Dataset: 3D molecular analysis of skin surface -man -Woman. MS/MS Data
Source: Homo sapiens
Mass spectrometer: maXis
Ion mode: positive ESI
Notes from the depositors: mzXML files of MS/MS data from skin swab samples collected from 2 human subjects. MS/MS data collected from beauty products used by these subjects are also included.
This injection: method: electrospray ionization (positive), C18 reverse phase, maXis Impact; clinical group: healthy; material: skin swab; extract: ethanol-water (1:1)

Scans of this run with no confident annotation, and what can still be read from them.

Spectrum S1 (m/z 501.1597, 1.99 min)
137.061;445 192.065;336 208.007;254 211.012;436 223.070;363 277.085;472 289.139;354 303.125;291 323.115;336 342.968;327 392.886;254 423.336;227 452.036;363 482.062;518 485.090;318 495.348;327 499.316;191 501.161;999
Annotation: Ion formula probably C20H30NaO13+. Another ion of the same compound would help confirm this. Some main peaks are unassigned, so the spectrum may be mixed.

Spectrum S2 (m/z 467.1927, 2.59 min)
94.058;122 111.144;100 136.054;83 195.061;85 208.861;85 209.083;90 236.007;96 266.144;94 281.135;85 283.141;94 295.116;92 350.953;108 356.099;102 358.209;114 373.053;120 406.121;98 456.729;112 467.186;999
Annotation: Ion formula probably C21H32NaO10+. Another ion of the same compound would help confirm this.

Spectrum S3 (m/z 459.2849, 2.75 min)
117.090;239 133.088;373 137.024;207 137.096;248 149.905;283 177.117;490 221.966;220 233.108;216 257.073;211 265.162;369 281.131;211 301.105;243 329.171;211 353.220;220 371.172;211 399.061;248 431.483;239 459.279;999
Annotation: Ion formula probably C20H43O11+. A better scan would help confirm this. Some main peaks are unassigned, so the spectrum may be mixed.

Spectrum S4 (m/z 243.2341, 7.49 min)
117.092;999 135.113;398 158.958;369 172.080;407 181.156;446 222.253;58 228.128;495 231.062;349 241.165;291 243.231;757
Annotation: Ion formula probably C15H31O2+. A better scan would help confirm this.
